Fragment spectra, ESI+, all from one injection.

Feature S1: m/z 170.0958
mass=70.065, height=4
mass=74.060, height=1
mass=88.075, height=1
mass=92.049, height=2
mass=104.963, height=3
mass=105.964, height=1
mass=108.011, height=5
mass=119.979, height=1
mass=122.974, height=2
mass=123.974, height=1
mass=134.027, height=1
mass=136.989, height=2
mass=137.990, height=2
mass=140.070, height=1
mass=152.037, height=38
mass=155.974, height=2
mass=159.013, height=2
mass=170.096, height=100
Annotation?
Reads as calcium adduct ion (CaC6H16N3+). It comes off at 1540 s.

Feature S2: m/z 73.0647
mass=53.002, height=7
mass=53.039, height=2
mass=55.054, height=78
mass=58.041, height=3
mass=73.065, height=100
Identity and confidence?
Likely formula C4H8O ([M+H]+, ion C4H9O+). It comes off at 1531 s.
Possible structures for C4H8O [M+H]+ (probability): Butanone, CCC(C)=O (0.47) | 2-methylpropanal, CC(C)C=O (0.11) | something else (0.42)
Assigned peaks: 55.054 C4H7+ (loss of H2O) | 73.065 C4H9O+ (precursor)

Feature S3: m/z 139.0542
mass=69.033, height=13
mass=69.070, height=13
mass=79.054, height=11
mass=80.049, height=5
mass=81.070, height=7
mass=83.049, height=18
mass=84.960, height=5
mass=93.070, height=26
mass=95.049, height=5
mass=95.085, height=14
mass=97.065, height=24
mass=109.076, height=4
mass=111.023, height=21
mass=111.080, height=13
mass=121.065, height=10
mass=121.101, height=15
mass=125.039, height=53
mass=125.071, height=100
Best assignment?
Neutral losses: C2H4 to 111.023. It comes off at 1534 s.

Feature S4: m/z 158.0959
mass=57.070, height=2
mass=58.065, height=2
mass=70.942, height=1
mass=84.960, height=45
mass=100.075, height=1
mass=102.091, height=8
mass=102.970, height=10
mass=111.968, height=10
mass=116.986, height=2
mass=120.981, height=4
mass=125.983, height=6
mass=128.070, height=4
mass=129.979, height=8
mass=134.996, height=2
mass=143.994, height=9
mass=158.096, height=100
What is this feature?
Unknown. It comes off at 1526 s.

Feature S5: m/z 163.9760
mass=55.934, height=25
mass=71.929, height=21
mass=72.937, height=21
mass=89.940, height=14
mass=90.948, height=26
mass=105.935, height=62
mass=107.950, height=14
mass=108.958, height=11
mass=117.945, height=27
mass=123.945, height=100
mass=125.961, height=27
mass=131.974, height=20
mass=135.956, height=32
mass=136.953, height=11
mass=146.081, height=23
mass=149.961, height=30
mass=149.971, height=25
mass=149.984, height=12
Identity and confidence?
Reads as inorganic or metal-containing ion. It comes off at 1542 s.

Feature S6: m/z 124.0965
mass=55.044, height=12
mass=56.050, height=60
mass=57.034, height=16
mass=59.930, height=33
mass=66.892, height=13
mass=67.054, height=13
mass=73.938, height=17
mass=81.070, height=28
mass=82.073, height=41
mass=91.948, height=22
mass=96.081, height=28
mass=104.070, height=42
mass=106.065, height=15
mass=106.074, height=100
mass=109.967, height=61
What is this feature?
No confident match or formula. It comes off at 1574 s.

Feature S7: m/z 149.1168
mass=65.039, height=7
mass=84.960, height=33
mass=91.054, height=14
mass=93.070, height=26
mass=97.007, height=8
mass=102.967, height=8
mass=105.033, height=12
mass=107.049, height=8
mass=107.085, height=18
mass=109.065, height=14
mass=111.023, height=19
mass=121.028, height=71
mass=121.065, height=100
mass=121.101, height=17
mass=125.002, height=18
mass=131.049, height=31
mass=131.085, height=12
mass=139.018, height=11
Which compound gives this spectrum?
Not annotated. It comes off at 1563 s.

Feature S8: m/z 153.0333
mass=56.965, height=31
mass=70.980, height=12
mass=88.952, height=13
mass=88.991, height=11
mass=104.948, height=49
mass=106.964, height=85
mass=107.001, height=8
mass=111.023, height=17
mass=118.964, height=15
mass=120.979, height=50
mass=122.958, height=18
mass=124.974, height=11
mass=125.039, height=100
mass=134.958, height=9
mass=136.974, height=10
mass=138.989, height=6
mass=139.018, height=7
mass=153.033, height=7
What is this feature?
Neutral losses: CO to 125.039, C2H2O to 111.023. It comes off at 1513 s.

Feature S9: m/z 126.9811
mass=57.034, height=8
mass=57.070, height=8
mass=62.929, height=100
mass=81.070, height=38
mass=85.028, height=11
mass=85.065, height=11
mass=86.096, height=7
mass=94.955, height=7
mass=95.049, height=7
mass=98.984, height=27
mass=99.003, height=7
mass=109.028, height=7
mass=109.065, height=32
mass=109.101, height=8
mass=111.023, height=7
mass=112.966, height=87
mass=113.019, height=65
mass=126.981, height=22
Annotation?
Reads as copper adduct ion (CuC2H8O2+). It comes off at 1524 s.

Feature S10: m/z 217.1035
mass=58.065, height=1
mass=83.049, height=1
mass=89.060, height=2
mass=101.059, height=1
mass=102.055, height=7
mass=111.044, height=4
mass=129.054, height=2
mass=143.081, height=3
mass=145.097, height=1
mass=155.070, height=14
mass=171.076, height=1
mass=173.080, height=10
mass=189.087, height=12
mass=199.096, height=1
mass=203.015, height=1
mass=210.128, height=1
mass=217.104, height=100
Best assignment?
Best ion formula, uncertain: C8H18NaO5+. It comes off at 1520 s.

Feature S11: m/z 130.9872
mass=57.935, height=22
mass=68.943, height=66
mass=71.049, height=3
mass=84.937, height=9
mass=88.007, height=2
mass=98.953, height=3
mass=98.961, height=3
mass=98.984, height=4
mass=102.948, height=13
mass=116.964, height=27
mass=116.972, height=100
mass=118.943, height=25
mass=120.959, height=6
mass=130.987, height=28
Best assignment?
Reads as inorganic or metal-containing ion. It comes off at 1516 s.

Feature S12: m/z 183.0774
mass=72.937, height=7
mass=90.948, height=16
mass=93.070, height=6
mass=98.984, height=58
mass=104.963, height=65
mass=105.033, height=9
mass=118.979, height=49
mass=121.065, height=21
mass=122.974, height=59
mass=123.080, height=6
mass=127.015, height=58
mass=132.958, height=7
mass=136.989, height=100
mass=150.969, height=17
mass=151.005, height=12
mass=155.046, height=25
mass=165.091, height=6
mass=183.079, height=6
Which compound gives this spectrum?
The ion is C6H16O4P+. Some main peaks are unassigned, so the spectrum may be mixed. It comes off at 1532 s.

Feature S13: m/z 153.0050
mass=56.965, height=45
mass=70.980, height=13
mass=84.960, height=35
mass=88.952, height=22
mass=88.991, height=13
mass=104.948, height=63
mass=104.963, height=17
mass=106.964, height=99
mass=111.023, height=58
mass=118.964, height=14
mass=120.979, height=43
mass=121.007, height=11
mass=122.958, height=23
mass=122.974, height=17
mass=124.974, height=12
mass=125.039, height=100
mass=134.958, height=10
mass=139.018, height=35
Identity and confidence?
Reads as inorganic or metal-containing ion. It comes off at 1533 s.

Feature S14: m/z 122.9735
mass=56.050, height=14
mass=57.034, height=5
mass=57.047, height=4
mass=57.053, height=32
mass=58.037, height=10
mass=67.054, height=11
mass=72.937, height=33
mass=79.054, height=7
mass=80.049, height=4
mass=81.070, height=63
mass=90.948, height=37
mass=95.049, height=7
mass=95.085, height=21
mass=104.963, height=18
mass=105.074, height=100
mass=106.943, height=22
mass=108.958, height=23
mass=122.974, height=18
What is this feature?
Neutral losses: H2O to 104.963, CH4O to 90.948. It comes off at 1558 s.

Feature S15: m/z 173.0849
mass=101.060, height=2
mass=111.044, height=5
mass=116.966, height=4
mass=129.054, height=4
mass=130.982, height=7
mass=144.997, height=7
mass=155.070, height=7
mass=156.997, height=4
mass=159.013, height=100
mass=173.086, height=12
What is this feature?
Unassigned. It comes off at 1578 s.

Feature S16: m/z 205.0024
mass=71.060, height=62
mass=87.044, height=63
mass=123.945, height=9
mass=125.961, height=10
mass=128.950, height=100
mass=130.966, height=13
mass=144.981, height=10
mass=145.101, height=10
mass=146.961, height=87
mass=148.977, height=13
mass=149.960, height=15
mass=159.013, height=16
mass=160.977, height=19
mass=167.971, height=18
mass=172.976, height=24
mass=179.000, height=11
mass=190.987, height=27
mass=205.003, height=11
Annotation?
Reads as iron adduct ion (FeC5H11NO4+). It comes off at 1546 s.

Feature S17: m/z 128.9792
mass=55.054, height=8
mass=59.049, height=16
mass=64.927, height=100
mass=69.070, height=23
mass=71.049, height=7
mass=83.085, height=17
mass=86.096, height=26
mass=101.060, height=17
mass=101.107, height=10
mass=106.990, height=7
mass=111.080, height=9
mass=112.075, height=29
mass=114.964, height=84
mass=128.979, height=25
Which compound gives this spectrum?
Not annotated. It comes off at 1519 s.

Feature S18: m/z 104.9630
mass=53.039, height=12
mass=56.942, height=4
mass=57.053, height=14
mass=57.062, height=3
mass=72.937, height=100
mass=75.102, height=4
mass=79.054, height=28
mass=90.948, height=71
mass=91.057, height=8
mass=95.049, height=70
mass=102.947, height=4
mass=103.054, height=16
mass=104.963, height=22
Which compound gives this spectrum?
Reads as iron adduct ion (FeCH5O2+). It comes off at 1578 s.

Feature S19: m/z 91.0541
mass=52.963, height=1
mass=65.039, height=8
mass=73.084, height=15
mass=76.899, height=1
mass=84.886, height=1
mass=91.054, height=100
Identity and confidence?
Best ion formula, uncertain: C7H7+. This scan alone may not settle the call. It comes off at 1536 s.

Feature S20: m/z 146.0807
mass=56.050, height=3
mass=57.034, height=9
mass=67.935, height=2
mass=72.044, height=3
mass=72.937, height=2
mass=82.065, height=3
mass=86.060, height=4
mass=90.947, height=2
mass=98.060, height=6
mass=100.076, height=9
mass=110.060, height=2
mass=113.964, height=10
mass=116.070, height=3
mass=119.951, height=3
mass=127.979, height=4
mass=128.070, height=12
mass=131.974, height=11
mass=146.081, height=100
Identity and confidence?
Likely formula C6H11NO3 ([M+H]+, ion C6H12NO3+). It comes off at 1525 s.
Assigned peaks: 56.050 C3H6N+ (loss of C3H6O3) | 57.034 C3H5O+ (loss of C3H7NO2) | 72.044 C3H6NO+ (loss of C3H6O2) | 82.065 C5H8N+ (loss of CH2O2 + H2O) | 86.060 C4H8NO+ (loss of C2H4O2) | 98.060 C5H8NO+ (loss of CH4O2) | 100.076 C5H10NO+ (loss of CH2O2) | 110.060 C6H8NO+ (loss of 2 H2O) | 116.070 C5H10NO2+ (loss of CH2O) | 128.070 C6H10NO2+ (loss of H2O) | 146.081 C6H12NO3+ (precursor)

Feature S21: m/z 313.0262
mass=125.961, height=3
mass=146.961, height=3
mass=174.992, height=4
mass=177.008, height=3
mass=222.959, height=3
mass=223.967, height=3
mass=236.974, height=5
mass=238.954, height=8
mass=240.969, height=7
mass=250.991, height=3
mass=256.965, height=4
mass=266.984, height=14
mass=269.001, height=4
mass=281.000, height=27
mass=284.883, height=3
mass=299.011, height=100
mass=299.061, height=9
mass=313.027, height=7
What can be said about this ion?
Reads as iron adduct ion (FeC14H13N2O3+). It comes off at 1532 s.

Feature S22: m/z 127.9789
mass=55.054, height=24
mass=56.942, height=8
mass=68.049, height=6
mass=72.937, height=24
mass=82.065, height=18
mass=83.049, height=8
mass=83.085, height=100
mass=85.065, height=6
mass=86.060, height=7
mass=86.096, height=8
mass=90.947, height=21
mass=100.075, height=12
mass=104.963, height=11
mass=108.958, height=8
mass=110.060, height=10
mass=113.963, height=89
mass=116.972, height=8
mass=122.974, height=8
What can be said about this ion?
No confident match or formula. It comes off at 1579 s.

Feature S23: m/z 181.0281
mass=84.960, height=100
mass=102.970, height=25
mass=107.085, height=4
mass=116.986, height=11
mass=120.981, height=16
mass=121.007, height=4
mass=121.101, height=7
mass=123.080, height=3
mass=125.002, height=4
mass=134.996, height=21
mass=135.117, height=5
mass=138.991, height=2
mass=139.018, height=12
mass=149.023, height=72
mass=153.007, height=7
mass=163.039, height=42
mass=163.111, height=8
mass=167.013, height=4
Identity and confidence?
Reads as calcium adduct ion (CaC6H9N2O2+). It comes off at 1549 s.

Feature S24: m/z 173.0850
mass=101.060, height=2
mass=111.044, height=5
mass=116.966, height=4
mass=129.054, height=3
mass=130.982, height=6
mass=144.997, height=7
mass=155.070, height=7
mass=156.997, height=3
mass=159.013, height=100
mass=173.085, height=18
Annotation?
Not annotated. It comes off at 1549 s.

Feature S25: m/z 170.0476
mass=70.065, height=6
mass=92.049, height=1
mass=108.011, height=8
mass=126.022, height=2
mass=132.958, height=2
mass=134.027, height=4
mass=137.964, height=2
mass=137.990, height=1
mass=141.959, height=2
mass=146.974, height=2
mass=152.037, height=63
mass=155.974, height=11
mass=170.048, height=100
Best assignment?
[M+H]+ of C4H11NO4S; a weak lead is 2-(2-hydroxyethylamino)ethanesulfonic acid, O=S(=O)(O)CCNCCO or something close to it. Likely class: Organic sulfonic acids and derivatives. It comes off at 1513 s.
Possible structures for C4H11NO4S [M+H]+ (probability): 2-(2-hydroxyethylamino)ethanesulfonic acid, O=S(=O)(O)CCNCCO (0.44) | something else (0.56)
Assigned peaks: 70.065 C4H8N+ (loss of H4O4S) | 108.011 C2H6NO2S+ (loss of C2H6O2) | 134.027 C4H8NO2S+ (loss of 2 H2O) | 152.037 C4H10NO3S+ (loss of H2O) | 170.048 C4H12NO4S+ (precursor)

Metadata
Instrument: Q Exactive HF
Run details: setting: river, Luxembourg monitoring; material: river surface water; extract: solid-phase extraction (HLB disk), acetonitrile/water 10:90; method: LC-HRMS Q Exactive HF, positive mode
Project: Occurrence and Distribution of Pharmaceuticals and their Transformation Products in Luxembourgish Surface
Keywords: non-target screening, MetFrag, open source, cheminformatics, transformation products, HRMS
